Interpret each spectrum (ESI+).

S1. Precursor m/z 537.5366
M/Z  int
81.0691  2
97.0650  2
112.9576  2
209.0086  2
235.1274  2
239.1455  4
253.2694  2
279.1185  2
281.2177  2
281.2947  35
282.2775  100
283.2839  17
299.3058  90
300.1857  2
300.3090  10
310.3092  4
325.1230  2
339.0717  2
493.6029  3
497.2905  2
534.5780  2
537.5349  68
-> Tentatively N-[2-(hexadecanoylamino)ethyl]hexadecanamide, CCCCCCCCCCCCCCCC(=O)NCCNC(=O)CCCCCCCCCCCCCCC or a related isomer (C34H68N2O2, [M+H]+). Confidence 0.65. Observed at 7.5 min.
Peaks: 537.5349 C34H69N2O2+ precursor; 299.3058 C18H39N2O+; 282.2775 C18H36NO+; 281.2947 C18H37N2+
Ranked candidates for C34H68N2O2 [M+H]+: N-[2-(hexadecanoylamino)ethyl]hexadecanamide, CCCCCCCCCCCCCCCC(=O)NCCNC(=O)CCCCCCCCCCCCCCC 65%; not listed 35%

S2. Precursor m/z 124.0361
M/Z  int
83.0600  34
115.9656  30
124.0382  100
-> Ion formula probably C4H7NNaO2+. This scan alone may not settle the call. Observed at 7.5 min.

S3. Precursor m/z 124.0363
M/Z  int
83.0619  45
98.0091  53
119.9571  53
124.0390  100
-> Ion formula probably C4H7NNaO2+. This scan alone may not settle the call. Observed at 7.6 min.

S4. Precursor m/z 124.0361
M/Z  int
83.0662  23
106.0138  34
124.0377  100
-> Ion formula probably C4H7NNaO2+. This scan alone may not settle the call. Observed at 7.7 min.

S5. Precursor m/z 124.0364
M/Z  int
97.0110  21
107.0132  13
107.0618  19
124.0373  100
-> Ion formula probably C4H7NNaO2+. This scan alone may not settle the call. Observed at 7.8 min.

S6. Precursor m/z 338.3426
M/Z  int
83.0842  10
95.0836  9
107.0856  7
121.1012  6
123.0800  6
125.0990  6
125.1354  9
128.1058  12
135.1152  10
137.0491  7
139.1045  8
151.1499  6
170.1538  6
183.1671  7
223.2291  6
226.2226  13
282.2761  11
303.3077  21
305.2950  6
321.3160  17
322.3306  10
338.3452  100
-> Mass differences fit NH3 to 321.3160. Small ions: 121.1012 C9H13+, 107.0856 C8H11+. Observed at 7.8 min.

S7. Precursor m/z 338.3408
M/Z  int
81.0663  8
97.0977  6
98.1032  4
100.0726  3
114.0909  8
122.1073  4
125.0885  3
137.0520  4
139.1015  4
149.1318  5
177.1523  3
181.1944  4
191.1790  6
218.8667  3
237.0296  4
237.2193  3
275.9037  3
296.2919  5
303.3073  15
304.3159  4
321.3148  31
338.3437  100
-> Ion formula C22H44NO+; adduct and structure open. This scan alone may not settle the call. Observed at 7.8 min.

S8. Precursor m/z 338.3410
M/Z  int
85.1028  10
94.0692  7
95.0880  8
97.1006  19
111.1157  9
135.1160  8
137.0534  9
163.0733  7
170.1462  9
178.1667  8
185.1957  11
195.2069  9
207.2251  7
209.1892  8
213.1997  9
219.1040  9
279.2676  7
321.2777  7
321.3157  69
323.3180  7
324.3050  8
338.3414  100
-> Ion formula probably C22H44NO+. Observed at 7.8 min.

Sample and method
This injection: blank or medium control
